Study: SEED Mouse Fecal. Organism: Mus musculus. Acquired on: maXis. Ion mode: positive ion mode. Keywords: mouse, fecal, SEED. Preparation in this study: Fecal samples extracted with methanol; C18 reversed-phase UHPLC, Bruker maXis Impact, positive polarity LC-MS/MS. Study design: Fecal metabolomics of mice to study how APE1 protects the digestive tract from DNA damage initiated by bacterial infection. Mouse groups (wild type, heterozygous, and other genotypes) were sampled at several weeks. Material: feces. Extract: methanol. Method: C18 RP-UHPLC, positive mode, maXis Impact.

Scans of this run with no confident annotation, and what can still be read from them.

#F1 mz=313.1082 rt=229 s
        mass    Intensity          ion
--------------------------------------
    107.0502          221     C7H7O+
    207.0815          159   C15H11O+
    221.0968          415 C16H13O+ (C2H4O4 lost)
    225.0920          535 C15H13O2+ (C3H4O3 lost)
    249.0921          716 C17H13O2+ (CH2O2 + H2O lost)
    253.0872          216 C16H13O3+ (C2H4O2 lost)
    267.1026          999 C17H15O3+ (CH2O2 lost)
    268.1062          146
    277.0862          327
    295.0974          317 C18H15O4+ (H2O lost)
ID: C18H17O5+; most likely C18H16O5 as [M+H]+. No structure assigned. (p = 0.90)

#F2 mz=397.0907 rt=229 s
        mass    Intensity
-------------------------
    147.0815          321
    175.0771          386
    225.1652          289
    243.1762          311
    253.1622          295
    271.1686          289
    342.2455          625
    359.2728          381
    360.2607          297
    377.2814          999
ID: No formula scored well. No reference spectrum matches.

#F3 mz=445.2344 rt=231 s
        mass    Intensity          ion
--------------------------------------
    124.0763           67   C7H10NO+
    137.0607          700    C8H9O2+
    140.0719          192  C7H10NO2+
    179.0717          173  C10H11O3+
    185.0927           90 C8H13N2O3+
    250.1447          999 C14H20NO3+
    251.1475          202
    253.1555          205 C13H21N2O3+
    267.1712          734 C14H23N2O3+
    268.1749           90
ID: [M+H]+ of C24H32N2O6; best candidate, uncertain: JBIR-94, COc1cc(CCC(=O)NCCCCNC(=O)CCc2ccc(O)c(OC)c2)ccc1O. (p = 0.64).
Ranked candidates for C24H32N2O6 [M+H]+: 0.64 JBIR-94, COc1cc(CCC(=O)NCCCCNC(=O)CCc2ccc(O)c(OC)c2)ccc1O; 0.36 none of these

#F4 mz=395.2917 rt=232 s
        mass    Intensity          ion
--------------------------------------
    120.0820          715    C8H10N+
    147.0813          286   C10H11O+
    201.0921          280  C13H13O2+
    243.1747          345
    271.1704          371
    342.2448          394 C22H32NO2+ (2 H2O + NH3 lost)
    359.2701          748
    360.2586          338
    377.2813          999 C22H37N2O3+ (H2O lost)
    395.2899          227 C22H39N2O4+ (precursor)
ID: C22H39N2O4+; most likely C22H38N2O4 as [M+H]+. No structure assigned. (p = 0.84).
Ranked candidates for C22H38N2O4 [M+H]+: 0.10 CCCCCC(O)C=CC1C(O)CC(=O)C1CC=CCC(=O)NCCCCN (in silico); 0.90 none of these

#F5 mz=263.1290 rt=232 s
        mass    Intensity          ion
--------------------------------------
     91.0554          999      C7H7+
     93.0714          518      C7H9+
    105.0710          818      C8H9+
    109.0647          420
    111.0808          881    C7H11O+
    129.0711          481     C10H9+
    133.0648          414
    135.0807          520    C9H11O+
    137.0972          508    C9H13O+
    139.0760          548   C8H11O2+
ID: C15H19O4+; most likely C15H18O4 as [M+H]+. No structure assigned. (p = 0.81)

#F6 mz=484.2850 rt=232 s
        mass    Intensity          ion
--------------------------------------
    110.0722          845    C5H8N3+
    156.0779          999 C6H10N3O2+
    180.1030          241 C10H14NO2+
    206.1187          743 C12H16NO2+
    276.1213          245
    277.1914          293
    318.2191          373 C18H28N3O2+
    438.2986          825
    439.2991          311
    482.2870          517
ID: [M+H]+ of C27H37N3O5; best candidate, uncertain: CC(=O)NCCCCN(CCCNC(=O)CCc1ccc(O)cc1)C(=O)CCc1ccc(O)cc1. A better scan would help confirm this. (p = 0.52).
Ranked candidates for C27H37N3O5 [M+H]+: 0.52 CC(=O)NCCCCN(CCCNC(=O)CCc1ccc(O)cc1)C(=O)CCc1ccc(O)cc1; 0.48 none of these

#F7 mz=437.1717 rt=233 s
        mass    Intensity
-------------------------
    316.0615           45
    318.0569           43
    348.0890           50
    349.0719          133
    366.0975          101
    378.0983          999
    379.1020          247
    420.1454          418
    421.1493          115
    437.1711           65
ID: Losses from the precursor: NH3 to 420.1454, C3H9N to 378.0983. Ranked ion formulas (unconfirmed): C22H26N2NaO6+ (score 0.18, explains 62%). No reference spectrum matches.

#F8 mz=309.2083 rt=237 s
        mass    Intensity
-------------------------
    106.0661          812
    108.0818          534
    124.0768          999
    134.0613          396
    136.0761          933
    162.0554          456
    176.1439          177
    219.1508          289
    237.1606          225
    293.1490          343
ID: Ion formula C18H29O4+; adduct and structure open. A better scan would help confirm this. Some main peaks are unassigned, so the spectrum may be mixed.
